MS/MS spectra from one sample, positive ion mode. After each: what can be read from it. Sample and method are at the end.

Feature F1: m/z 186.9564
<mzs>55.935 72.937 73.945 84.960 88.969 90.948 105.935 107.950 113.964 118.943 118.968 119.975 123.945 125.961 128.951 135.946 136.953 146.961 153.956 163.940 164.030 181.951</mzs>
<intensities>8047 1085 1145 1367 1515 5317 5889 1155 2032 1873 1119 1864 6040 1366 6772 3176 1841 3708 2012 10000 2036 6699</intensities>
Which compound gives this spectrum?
Likely inorganic or metal-containing ion. (p = 0.80). RT = 8.2 min

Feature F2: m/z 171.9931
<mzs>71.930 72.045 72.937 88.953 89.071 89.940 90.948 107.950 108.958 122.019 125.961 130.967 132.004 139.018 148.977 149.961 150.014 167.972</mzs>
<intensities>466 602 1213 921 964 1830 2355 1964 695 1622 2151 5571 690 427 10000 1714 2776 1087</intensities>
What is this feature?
Likely inorganic or metal-containing ion. (p = 0.80). RT = 8.2 min

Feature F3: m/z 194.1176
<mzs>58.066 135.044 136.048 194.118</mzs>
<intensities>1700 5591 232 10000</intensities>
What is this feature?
Tentatively (4-carboxyphenyl)methyl-trimethylazanium, C[N+](C)(C)Cc1ccc(C(=O)O)cc1 (C11H16NO2, [M]+). (p = 0.58). RT = 8.2 min.
Structure candidates for C11H16NO2 [M]+, most likely first: (4-carboxyphenyl)methyl-trimethylazanium, C[N+](C)(C)Cc1ccc(C(=O)O)cc1: 58%; (3-carboxyphenyl)methyl-trimethylazanium, C[N+](C)(C)Cc1cccc(C(=O)O)c1: 6%; none of these: 36%
Assigned peaks: 58.066 = C3H8N+; 135.044 = C8H7O2+ (loss of C3H9N); 194.118 = precursor

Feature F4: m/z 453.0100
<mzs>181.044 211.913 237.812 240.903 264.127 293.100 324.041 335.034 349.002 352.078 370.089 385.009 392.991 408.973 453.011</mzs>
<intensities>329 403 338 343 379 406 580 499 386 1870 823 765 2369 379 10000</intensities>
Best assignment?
Tentatively methyl dichloroasterrate, COC(=O)c1cc(O)cc(OC)c1Oc1c(Cl)c(C)c(Cl)c(O)c1C(=O)OC (C18H16Cl2O8, [M+Na]+). (p = 0.51). RT = 8.2 min.
Assigned peaks: 324.041 = C15H13ClO6+•; 335.034 = C16H12ClO6+; 392.991 = C16H12Cl2NaO6+ (loss of C2H4O2); 453.011 = precursor

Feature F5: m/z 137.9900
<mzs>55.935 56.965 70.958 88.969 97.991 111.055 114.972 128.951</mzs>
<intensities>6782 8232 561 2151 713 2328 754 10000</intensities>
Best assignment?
Likely inorganic or metal-containing ion. (p = 0.80). RT = 8.2 min

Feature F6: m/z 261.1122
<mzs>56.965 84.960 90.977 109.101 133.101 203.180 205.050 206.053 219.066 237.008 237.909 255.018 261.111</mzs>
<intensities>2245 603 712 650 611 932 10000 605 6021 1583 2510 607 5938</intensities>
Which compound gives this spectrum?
Precursor loses C3H6 to 219.066, C4H8 to 205.050. Fragments with one fitting formula: 133.101 C10H13+, 109.101 C8H13+. Formula candidates: C15H17O4+ (44% of fragment height). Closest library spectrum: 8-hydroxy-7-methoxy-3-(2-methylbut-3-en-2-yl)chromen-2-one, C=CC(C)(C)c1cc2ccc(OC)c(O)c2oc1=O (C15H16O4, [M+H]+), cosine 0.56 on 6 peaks; too weak to name it. RT = 8.3 min

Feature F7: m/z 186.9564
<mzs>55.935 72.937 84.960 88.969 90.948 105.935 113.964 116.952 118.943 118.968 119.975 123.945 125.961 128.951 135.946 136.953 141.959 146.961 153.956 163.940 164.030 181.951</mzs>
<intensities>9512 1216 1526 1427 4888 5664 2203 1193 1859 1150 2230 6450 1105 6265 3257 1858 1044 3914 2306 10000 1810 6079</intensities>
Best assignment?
Likely inorganic or metal-containing ion. (p = 0.80). RT = 8.3 min

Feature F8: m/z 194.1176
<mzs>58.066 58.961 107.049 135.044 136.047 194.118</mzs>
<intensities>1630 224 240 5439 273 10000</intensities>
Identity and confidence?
Tentatively (4-carboxyphenyl)methyl-trimethylazanium, C[N+](C)(C)Cc1ccc(C(=O)O)cc1 (C11H16NO2, [M]+). (p = 0.57). RT = 8.4 min.
Structure candidates for C11H16NO2 [M]+, most likely first: (4-carboxyphenyl)methyl-trimethylazanium, C[N+](C)(C)Cc1ccc(C(=O)O)cc1: 57%; (3-carboxyphenyl)methyl-trimethylazanium, C[N+](C)(C)Cc1cccc(C(=O)O)c1: 6%; none of these: 37%
Assigned peaks: 58.066 = C3H8N+; 107.049 = C7H7O+ (loss of C4H9NO); 135.044 = C8H7O2+ (loss of C3H9N); 194.118 = precursor

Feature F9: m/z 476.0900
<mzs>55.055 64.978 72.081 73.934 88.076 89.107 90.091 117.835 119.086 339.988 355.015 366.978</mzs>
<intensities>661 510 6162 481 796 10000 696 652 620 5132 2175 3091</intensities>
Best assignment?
Best ion formula, uncertain: C20H24Cl2NO8+. This scan alone may not settle the call. (p = 0.73). RT = 8.4 min.
Assigned peaks: 55.055 = C4H7+; 64.978 = CH2ClO+; 119.086 = C9H11+; 339.988 = C15H10Cl2O5+•; 355.015 = C16H13Cl2O5+

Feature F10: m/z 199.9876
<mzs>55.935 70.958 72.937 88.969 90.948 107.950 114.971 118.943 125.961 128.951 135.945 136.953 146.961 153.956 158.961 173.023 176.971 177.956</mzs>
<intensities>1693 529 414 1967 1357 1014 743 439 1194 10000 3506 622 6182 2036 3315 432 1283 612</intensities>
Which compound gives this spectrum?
Likely inorganic or metal-containing ion. (p = 0.80). RT = 8.4 min

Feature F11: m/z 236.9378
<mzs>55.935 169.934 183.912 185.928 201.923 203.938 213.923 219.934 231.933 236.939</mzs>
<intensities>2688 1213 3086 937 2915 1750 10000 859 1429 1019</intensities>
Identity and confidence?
Likely inorganic or metal-containing ion. (p = 0.80). RT = 8.4 min

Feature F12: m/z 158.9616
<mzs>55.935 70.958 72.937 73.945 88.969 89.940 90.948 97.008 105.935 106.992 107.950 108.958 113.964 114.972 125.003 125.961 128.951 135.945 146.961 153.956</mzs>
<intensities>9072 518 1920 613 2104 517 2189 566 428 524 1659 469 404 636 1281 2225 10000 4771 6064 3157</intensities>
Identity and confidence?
Likely inorganic or metal-containing ion. (p = 0.80). RT = 8.5 min

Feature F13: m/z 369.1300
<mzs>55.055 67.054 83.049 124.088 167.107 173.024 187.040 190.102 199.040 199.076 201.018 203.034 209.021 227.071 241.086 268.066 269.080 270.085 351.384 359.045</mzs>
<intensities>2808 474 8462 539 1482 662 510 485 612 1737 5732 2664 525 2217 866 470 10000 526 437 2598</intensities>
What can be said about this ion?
Best ion formula, uncertain: C19H22NaO6+. This scan alone may not settle the call. (p = 0.64). RT = 8.5 min.
Assigned peaks: 55.055 = C4H7+; 67.054 = C5H7+; 83.049 = C5H7O+; 167.107 = C10H15O2+; 187.040 = C11H7O3+; 199.040 = C12H7O3+; 199.076 = C13H11O2+; 203.034 = C11H7O4+; 209.021 = C11H6NaO3+; 227.071 = C14H11O3+; 241.086 = C15H13O3+; 269.080 = C16H13O4+

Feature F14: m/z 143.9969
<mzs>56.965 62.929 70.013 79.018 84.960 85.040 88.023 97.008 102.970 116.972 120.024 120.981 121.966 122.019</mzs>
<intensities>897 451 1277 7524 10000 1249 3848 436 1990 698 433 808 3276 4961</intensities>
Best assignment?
Fragments with one fitting formula: 79.018 C5H3O+. RT = 8.5 min

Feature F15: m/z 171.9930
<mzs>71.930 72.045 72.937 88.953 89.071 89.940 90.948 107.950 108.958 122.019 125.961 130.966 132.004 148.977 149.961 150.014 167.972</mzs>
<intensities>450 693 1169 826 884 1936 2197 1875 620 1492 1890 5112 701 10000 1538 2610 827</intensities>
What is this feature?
Likely inorganic or metal-containing ion. (p = 0.80). RT = 8.6 min

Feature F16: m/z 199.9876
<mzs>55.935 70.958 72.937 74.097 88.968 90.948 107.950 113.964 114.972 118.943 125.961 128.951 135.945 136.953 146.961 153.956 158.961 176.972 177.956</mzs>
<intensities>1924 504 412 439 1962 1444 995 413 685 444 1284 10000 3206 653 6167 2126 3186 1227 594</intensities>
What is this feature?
Likely inorganic or metal-containing ion. (p = 0.80). RT = 8.6 min

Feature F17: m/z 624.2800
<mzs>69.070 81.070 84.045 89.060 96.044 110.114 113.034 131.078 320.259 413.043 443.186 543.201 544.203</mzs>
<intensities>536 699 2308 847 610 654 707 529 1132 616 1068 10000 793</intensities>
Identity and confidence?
Best ion formula, uncertain: C34H42NO10+. This scan alone may not settle the call. (p = 0.77). RT = 8.6 min.
Assigned peaks: 69.070 = C5H9+; 81.070 = C6H9+; 320.259 = C20H34NO2+; 443.186 = C28H27O5+; 543.201 = C32H31O8+ (loss of C2H11NO2)

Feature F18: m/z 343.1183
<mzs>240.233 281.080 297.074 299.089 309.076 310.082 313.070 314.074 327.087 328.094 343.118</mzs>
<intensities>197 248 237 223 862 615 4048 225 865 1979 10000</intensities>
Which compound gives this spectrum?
Likely formula C19H18O6 ([M+H]+, ion C19H19O6+). (p = 0.95). RT = 8.6 min.
Structure candidates for C19H18O6 [M+H]+, most likely first: zapotin, COc1cccc(OC)c1-c1cc(=O)c2c(OC)c(OC)ccc2o1: 11%; none of these: 89%
Assigned peaks: 281.080 = C17H13O4+ (loss of C2H6O2); 297.074 = C17H13O5+ (loss of C2H6O); 309.076 = C18H13O5+ (loss of CH6O); 310.082 = C18H14O5+•; 313.070 = C17H13O6+ (loss of C2H6); 327.087 = C18H15O6+ (loss of CH4); 328.094 = C18H16O6+•; 343.118 = precursor

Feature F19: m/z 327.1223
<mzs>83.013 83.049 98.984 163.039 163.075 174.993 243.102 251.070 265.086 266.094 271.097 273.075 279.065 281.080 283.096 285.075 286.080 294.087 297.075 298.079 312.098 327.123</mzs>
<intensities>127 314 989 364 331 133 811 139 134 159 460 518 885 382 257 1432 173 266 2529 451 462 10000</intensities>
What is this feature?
Likely formula C19H18O5 ([M+H]+, ion C19H19O5+). (p = 0.90). RT = 8.6 min.
Assigned peaks: 83.013 = C4H3O2+; 83.049 = C5H7O+; 163.039 = C9H7O3+; 163.075 = C10H11O2+; 243.102 = C15H15O3+ (loss of C4H4O2); 251.070 = C16H11O3+ (loss of C3H8O2); 265.086 = C17H13O3+ (loss of C2H6O2); 271.097 = C16H15O4+ (loss of C3H4O); 273.075 = C15H13O5+ (loss of C4H6); 279.065 = C17H11O4+ (loss of C2H8O); 281.080 = C17H13O4+ (loss of C2H6O); 283.096 = C17H15O4+ (loss of C2H4O); 285.075 = C16H13O5+ (loss of C3H6); 297.075 = C17H13O5+ (loss of C2H6); 312.098 = C18H16O5+•; 327.123 = precursor

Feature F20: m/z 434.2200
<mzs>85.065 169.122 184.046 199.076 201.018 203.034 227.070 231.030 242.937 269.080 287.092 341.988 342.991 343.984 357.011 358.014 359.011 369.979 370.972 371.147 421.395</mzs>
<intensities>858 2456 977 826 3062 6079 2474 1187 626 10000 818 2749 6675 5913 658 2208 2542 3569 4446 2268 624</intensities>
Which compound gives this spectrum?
Best ion formula, uncertain: C23H32NO7+. This scan alone may not settle the call. Much of the strong signal is not assigned to this ion. RT = 8.7 min

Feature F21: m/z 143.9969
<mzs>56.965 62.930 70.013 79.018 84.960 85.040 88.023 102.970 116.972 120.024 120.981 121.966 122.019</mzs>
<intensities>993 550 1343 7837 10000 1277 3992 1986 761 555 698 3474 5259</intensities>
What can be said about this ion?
Fragments with one fitting formula: 79.018 C5H3O+. RT = 8.7 min

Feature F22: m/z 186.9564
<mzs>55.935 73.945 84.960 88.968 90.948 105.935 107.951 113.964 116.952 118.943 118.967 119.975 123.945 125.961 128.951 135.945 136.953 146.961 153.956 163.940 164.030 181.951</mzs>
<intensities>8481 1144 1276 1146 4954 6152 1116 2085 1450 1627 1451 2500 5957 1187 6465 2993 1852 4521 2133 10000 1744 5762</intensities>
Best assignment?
Likely inorganic or metal-containing ion. (p = 0.80). RT = 8.7 min

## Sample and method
MS platform: Q-Exactive plus
Material: NIH standard mixture
Dose: concentration level 2
Method: MS1 resolution 17K, TOP4
Run type: standard
Study: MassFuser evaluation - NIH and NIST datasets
